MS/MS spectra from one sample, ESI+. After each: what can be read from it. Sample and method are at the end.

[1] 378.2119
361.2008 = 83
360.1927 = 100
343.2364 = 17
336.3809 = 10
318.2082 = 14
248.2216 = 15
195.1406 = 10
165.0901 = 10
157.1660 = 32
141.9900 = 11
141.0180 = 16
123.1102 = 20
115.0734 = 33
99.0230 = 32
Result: Ion formula probably C17H32NO8+. A better scan would help confirm this. Eluted at 981 s.

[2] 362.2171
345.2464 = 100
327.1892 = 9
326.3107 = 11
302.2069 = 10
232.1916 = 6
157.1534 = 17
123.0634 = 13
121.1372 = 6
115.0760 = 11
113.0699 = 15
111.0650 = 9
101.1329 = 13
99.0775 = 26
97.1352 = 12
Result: Ion formula C17H32NO7+; adduct and structure open. A better scan would help confirm this. Eluted at 969 s.

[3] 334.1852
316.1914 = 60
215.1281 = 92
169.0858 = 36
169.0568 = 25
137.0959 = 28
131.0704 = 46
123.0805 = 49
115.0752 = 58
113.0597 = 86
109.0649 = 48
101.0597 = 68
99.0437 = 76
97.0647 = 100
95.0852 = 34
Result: Ion formula probably C15H28NO7+. The call may need more than this one scan. Confidence 0.82. Eluted at 964 s.
Peak formulas, by exact mass: 95.0852 C7H11+; 97.0647 C6H9O+; 99.0437 C5H7O2+; 101.0597 C5H9O2+; 109.0649 C7H9O+; 113.0597 C6H9O2+; 115.0752 C6H11O2+; 123.0805 C8H11O+; 131.0704 C6H11O3+; 137.0959 C9H13O+ (C6H15NO6 lost); 169.0858 C9H13O3+ (C6H15NO4 lost); 215.1281 C11H19O4+ (C4H9NO3 lost)

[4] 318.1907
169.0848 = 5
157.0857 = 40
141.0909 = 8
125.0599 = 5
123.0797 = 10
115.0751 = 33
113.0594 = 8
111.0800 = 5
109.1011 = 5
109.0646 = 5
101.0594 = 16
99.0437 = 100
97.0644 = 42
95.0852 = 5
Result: C15H28NO6+; most likely C15H24O6 as [M+NH4]+. No structure assigned. Confidence 0.87. Eluted at 975 s.
Peak formulas, by exact mass: 95.0852 C7H11+; 97.0644 C6H9O+; 99.0437 C5H7O2+; 101.0594 C5H9O2+; 109.0646 C7H9O+; 109.1011 C8H13+; 111.0800 C7H11O+; 113.0594 C6H9O2+; 115.0751 C6H11O2+; 123.0797 C8H11O+ (C7H17NO5 lost); 125.0599 C7H9O2+ (C8H19NO4 lost); 141.0909 C8H13O2+ (C7H15NO4 lost); 157.0857 C8H13O3+ (C7H15NO3 lost); 169.0848 C9H13O3+ (C6H15NO3 lost)
Structure candidates for C15H24O6 [M+NH4]+, most likely first: CC=COC1C(C2COC(C)(C)O2)OC2OC(C)(C)OC21: 0.11; not listed: 0.89

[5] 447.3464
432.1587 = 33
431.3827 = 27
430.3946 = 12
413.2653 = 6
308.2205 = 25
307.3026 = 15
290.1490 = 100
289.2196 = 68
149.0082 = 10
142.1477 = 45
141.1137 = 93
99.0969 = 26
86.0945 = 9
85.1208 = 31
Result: Ion formula probably C28H47O4+. A better scan would help confirm this. Much of the strong signal is not assigned to this ion. Eluted at 980 s.

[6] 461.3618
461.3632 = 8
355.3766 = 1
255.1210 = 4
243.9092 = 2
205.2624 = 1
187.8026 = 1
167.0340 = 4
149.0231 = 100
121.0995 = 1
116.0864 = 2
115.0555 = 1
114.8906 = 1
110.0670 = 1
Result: C29H49O4+; most likely C29H48O4 as [M+H]+. No structure assigned. Confidence 0.90. Eluted at 968 s.
Peak formulas, by exact mass: 149.0231 C8H5O3+; 461.3632 precursor
Structure candidates for C29H48O4 [M+H]+, most likely first: 1-O-decyl 2-O-undecyl benzene-1,2-dicarboxylate, CCCCCCCCCCCOC(=O)c1ccccc1C(=O)OCCCCCCCCCC: 0.16; 2-henicosoxycarbonylbenzoic acid, CCCCCCCCCCCCCCCCCCCCCOC(=O)c1ccccc1C(=O)O: 0.10; 2-O-heptan-2-yl 1-O-tetradecyl benzene-1,2-dicarboxylate, CCCCCCCCCCCCCCOC(=O)c1ccccc1C(=O)OC(C)CCCCC: 0.03; not listed: 0.71

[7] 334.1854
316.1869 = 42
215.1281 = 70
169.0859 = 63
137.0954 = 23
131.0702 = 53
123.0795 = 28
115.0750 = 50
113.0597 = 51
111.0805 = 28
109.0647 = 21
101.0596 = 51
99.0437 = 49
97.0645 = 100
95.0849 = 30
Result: Ion formula probably C15H28NO7+. The call may need more than this one scan. Confidence 0.82. Eluted at 972 s.
Peak formulas, by exact mass: 95.0849 C7H11+; 97.0645 C6H9O+; 99.0437 C5H7O2+; 101.0596 C5H9O2+; 109.0647 C7H9O+; 111.0805 C7H11O+; 113.0597 C6H9O2+; 115.0750 C6H11O2+; 123.0795 C8H11O+; 131.0702 C6H11O3+; 137.0954 C9H13O+ (C6H15NO6 lost); 169.0859 C9H13O3+ (C6H15NO4 lost); 215.1281 C11H19O4+ (C4H9NO3 lost)

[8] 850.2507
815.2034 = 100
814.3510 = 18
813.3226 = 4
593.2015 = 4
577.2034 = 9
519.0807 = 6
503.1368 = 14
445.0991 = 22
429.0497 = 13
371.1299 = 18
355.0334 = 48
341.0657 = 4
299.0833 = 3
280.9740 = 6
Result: Reads as siloxane background ion. A better scan would help confirm this. Confidence 0.93. Eluted at 956 s.

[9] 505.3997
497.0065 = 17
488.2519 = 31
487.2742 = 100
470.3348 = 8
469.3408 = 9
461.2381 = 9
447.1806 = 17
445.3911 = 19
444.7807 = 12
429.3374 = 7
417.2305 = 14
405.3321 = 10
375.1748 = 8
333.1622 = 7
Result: Ion formula probably C30H53N2O4+. A better scan would help confirm this. Eluted at 975 s.

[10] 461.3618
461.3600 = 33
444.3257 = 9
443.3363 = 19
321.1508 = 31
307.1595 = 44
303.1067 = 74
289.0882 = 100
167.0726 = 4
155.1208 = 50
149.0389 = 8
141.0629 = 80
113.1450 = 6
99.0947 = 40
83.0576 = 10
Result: Ion formula probably C29H49O4+. A better scan would help confirm this. Much of the strong signal is not assigned to this ion. Eluted at 981 s.

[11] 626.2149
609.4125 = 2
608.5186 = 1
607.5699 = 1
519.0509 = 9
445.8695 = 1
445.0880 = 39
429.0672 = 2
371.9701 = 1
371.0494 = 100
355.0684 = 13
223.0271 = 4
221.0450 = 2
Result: Reads as siloxane background ion. A better scan would help confirm this. Confidence 0.93. Eluted at 983 s.

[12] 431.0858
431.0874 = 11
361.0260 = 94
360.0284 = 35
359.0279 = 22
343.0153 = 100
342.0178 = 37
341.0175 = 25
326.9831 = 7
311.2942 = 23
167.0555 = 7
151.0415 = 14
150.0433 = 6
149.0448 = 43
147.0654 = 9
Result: Reads as metal adduct ion. Confidence 0.54. Eluted at 987 s.

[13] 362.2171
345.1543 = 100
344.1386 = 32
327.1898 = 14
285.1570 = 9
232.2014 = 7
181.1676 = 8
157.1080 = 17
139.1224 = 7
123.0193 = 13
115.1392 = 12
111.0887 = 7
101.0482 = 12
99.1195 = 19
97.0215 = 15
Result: Ion formula C17H32NO7+; adduct and structure open. A better scan would help confirm this. Eluted at 988 s.

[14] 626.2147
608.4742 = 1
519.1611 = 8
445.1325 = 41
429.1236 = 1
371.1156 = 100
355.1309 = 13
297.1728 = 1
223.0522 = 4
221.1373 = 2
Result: Reads as siloxane background ion. A better scan would help confirm this. Confidence 0.93. Eluted at 978 s.

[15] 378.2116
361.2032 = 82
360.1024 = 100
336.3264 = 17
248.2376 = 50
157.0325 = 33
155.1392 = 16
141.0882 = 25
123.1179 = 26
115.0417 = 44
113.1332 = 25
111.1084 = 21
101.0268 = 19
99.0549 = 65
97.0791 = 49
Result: Ion formula probably C17H32NO8+. A better scan would help confirm this. Eluted at 972 s.

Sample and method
Mass spectrometer: LTQ Velos ETD
Sample: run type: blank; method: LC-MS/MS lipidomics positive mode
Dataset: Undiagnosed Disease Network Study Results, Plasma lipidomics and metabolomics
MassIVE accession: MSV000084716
